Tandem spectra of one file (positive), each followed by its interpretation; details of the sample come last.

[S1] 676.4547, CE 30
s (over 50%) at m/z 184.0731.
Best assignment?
Tentative composition C35H67NO9P+. The spectrum may be mixed. Retention 3.9 min.
Fragment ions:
184.0731: C5H15NO4P+

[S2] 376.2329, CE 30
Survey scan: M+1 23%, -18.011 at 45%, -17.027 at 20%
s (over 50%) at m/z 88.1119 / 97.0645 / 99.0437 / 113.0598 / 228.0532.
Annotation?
Tentative composition C18H34NO7+. A better scan would help confirm this. Retention 4.0 min.
Fragment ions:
88.1119: C5H14N+
97.0645: C6H9O+
99.0437: C5H7O2+
113.0598: C6H9O2+

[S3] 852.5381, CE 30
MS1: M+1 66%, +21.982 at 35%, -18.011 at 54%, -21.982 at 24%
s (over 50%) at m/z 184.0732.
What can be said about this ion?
Tentative composition C46H79NO11P+. Retention 4.0 min.
Fragment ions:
184.0732: C5H15NO4P+

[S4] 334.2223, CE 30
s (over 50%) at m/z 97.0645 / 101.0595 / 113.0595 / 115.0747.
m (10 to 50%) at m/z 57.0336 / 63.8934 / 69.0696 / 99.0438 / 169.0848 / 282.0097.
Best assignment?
Tentative composition C16H32NO6+. The spectrum may be mixed. Retention 3.9 min.
Fragment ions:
57.0336: C3H5O+
69.0696: C5H9+
97.0645: C6H9O+
99.0438: C5H7O2+
101.0595: C5H9O2+
113.0595: C6H9O2+
115.0747: C6H11O2+
169.0848: C9H13O3+ loss of C7H19NO3

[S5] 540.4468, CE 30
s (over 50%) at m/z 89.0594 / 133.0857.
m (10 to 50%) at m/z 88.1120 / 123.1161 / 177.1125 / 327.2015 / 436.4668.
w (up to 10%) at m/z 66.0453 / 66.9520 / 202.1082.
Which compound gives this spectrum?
Tentatively CCCCCCCCCCCCCCOCCOCCOCCOCCOCCOCCOCCO or a related isomer (C28H58O8, [M+NH4]+). Likely class: Organooxygen compounds. The spectrum may be mixed. Retention 3.9 min.
Fragment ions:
123.1161: C9H15+
327.2015: C14H31O8+
Structure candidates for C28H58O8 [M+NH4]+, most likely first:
CCCCCCCCCCCCCCOCCOCCOCCOCCOCCOCCOCCO, p=58%
other, p=42%

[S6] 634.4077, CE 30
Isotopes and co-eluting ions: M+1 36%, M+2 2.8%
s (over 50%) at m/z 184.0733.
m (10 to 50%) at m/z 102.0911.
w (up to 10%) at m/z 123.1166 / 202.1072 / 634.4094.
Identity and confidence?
Likely formula C32H60NO9P ([M+H]+, ion C32H61NO9P+). Likely class: Glycerophospholipids. Retention 3.9 min.
Fragment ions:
102.0911: C5H12NO+
123.1166: C9H15+
184.0733: C5H15NO4P+
202.1072: C9H16NO4+
634.4094: precursor

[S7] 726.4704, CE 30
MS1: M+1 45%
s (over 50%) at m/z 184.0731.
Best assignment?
Tentative composition C39H69NO9P+. Another ion of the same compound would help confirm this. Retention 4.0 min.
Fragment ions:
184.0731: C5H15NO4P+

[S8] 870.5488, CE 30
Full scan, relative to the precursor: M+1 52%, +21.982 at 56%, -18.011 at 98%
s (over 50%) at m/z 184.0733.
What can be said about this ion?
Tentative composition C46H81NO12P+. Retention 3.9 min.
Fragment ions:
184.0733: C5H15NO4P+
Structure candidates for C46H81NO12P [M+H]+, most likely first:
CCCCCC(O)C=CC1C(=O)CC(O)C1CCCCCCC(=O)OCC(COP(=O)(O)OCC[N+](C)(C)C)OC(=O)CCCCCCCCc1oc(CCC)c(C)c1C, p=6%
CCCCCC(O)C=CC1C(=O)CC(O)C1CCCCCCC(=O)OC(COC(=O)CCCCCCCCc1oc(CCC)c(C)c1C)COP(=O)(O)OCC[N+](C)(C)C, p=6%
other, p=88%

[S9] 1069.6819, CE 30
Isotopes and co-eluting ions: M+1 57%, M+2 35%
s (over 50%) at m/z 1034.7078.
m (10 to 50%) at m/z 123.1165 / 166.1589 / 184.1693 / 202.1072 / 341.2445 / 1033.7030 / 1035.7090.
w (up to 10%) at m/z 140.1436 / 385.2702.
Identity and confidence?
Mass differences fit HCl to 1033.7030. Small ions: 166.1589 C11H20N+, 123.1165 C9H15+. No formula scored well. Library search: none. Retention 3.9 min.

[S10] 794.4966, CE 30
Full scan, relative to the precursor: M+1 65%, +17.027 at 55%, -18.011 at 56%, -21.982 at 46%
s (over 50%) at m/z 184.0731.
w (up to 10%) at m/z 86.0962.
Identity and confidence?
Likely formula C43H72NO10P ([M+H]+, ion C43H73NO10P+). Retention 4.0 min.
Fragment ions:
86.0962: C5H12N+
184.0731: C5H15NO4P+

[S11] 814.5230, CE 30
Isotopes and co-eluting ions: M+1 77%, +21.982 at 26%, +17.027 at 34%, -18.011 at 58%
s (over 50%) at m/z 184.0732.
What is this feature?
Tentative composition C43H77NO11P+. Likely class: Glycerophospholipids. Retention 3.9 min.
Fragment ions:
184.0732: C5H15NO4P+

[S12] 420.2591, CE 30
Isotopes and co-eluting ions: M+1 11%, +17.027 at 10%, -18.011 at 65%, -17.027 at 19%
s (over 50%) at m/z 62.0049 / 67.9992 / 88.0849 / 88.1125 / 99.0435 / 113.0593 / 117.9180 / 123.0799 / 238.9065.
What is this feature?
Tentative composition C20H38NO8+. A better scan would help confirm this. Some main peaks are unassigned, so the spectrum may be mixed. Retention 3.9 min.

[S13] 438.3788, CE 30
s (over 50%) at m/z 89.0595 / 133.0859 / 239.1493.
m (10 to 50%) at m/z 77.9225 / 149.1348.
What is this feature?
Tentative composition C23H52NO6+. The spectrum may be mixed. Retention 4.0 min.
Fragment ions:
239.1493: C10H23O6+ loss of C13H29N

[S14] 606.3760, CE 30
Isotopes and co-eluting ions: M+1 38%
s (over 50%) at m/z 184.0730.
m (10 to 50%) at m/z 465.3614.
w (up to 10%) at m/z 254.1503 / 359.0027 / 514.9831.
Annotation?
Tentative composition C30H57NO9P+. Retention 3.9 min.
Fragment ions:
184.0730: C5H15NO4P+
254.1503: C10H25NO4P+

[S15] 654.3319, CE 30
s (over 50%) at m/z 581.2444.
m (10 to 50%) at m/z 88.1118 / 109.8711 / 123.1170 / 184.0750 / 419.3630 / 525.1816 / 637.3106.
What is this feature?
Tentative composition C33H54NO8P2+. The spectrum may be mixed. Retention 3.9 min.

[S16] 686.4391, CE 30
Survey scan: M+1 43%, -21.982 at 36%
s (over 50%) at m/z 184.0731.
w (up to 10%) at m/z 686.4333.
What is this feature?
Tentative composition C36H65NO9P+. Retention 3.9 min.
Fragment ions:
184.0731: C5H15NO4P+
686.4333: precursor

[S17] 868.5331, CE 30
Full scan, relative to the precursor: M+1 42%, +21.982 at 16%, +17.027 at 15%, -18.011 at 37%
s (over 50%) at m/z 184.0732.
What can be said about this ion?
Tentative composition C46H79NO12P+. Retention 4.0 min.
Fragment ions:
184.0732: C5H15NO4P+

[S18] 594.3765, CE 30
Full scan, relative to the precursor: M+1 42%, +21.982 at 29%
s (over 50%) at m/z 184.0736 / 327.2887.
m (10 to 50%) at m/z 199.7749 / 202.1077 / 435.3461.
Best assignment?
Tentative composition C29H57NO9P+. Retention 3.9 min.
Fragment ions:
184.0736: C5H15NO4P+
202.1077: C9H16NO4+
327.2887: C20H39O3+
435.3461: C27H47O4+ loss of C2H10NO5P

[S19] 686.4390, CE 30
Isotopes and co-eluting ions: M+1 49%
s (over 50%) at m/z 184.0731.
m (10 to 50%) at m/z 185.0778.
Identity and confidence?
A weak lead: PS 30:2, C36H66NO10P, [M+H-H2O]+. A better scan would help confirm this. Retention 4.0 min.
Fragment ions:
184.0731: C5H15NO4P+

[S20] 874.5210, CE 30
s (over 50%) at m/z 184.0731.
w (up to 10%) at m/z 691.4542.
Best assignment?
Tentative composition C46H78NNaO11P+. Another ion of the same compound would help confirm this. The spectrum may be mixed. Retention 4.0 min.

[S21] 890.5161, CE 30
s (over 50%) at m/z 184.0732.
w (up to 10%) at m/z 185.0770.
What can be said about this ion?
Tentative composition C46H78NNaO12P+. Another ion of the same compound would help confirm this. The spectrum may be mixed. Retention 3.9 min.

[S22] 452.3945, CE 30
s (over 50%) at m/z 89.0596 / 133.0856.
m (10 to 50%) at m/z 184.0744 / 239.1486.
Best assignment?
Tentative composition C24H54NO6+. The spectrum may be mixed. Retention 3.9 min.
Fragment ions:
239.1486: C10H23O6+
Structure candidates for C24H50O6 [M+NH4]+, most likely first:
CCCCCCCCCCCCCCOCCOCCOCCOCCOCCO, p=18%
other, p=82%

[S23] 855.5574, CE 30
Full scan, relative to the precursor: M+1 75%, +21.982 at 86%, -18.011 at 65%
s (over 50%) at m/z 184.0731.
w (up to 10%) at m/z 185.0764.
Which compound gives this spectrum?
Tentative composition C46H81NO11P+. What was isolated is the M+1 isotope of that ion. Retention 4.0 min.

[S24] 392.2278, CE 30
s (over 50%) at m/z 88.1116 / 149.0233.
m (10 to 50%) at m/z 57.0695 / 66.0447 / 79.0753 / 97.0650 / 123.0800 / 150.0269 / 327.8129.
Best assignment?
Tentative composition C18H34NO8+. A better scan would help confirm this. The spectrum may be mixed. Retention 3.9 min.
Fragment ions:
57.0695: C4H9+
88.1116: C5H14N+
97.0650: C6H9O+
123.0800: C8H11O+
149.0233: C8H5O3+

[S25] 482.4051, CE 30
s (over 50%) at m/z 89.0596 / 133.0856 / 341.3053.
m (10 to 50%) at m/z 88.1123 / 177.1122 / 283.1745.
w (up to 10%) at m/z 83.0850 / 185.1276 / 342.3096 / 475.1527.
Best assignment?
Likely formula C25H52O7 ([M+NH4]+, ion C25H56NO7+). The spectrum may be mixed. Retention 3.9 min.
Fragment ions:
83.0850: C6H11+
283.1745: C12H27O7+ loss of C13H29N
Structure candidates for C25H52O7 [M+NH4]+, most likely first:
CCCCCCCCCCCCCOCCOCCOCCOCCOCCOCCO, p=30%
CCCCCCCCCCCC(C)OCCOCCOCCOCCOCCOCCO (in silico), p=6%
other, p=64%

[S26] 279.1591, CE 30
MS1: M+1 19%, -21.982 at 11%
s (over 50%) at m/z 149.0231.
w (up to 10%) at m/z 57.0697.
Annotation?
Likely formula C16H22O4 ([M+H]+, ion C16H23O4+). Retention 4.0 min.
Fragment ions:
57.0697: C4H9+
149.0231: C8H5O3+ loss of C8H18O
Structure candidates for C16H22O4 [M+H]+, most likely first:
Dibutyl phthalate, CCCCOC(=O)c1ccccc1C(=O)OCCCC, p=30%
Diisobutyl phthalate, CC(C)COC(=O)c1ccccc1C(=O)OCC(C)C, p=19%
Octyl hydrogen phthalate, CCCCCCCCOC(=O)c1ccccc1C(=O)O, p=4%
other, p=47%

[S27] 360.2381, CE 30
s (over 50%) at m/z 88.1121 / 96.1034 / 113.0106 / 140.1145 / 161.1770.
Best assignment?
Tentative composition C18H34NO6+. A better scan would help confirm this. The spectrum may be mixed. Retention 4.0 min.

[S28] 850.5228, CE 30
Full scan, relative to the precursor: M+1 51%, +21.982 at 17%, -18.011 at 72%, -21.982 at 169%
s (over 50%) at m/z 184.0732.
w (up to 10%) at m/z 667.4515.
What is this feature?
Tentative composition C46H77NO11P+. Retention 4.0 min.
Fragment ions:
184.0732: C5H15NO4P+
667.4515: C34H68O10P+ loss of C12H9NO

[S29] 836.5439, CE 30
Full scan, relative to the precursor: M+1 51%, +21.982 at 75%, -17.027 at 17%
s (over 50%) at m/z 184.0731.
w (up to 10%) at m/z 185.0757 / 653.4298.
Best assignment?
Likely formula C46H78NO10P ([M+H]+, ion C46H79NO10P+). Retention 4.0 min.
Fragment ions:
184.0731: C5H15NO4P+

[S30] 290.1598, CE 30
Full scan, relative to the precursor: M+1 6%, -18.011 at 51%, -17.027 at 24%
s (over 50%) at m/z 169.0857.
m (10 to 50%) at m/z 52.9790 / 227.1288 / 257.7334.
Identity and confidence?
Likely formula C13H20O6 ([M+NH4]+, ion C13H24NO6+). A better scan would help confirm this. Retention 4.0 min.
Fragment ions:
169.0857: C9H13O3+ loss of C4H11NO3

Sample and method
Mass spectrometer: Thermo Orbitrap ID-X Tribrid
Sample metadata: method: positive mode lipidomics, C18; run type: pooled QC; chromatography: Reversed phase; Thermo Accucore Vanquish C18+ UHPLC (100 x 2.1mm, 1.5um); material: Worms
Title: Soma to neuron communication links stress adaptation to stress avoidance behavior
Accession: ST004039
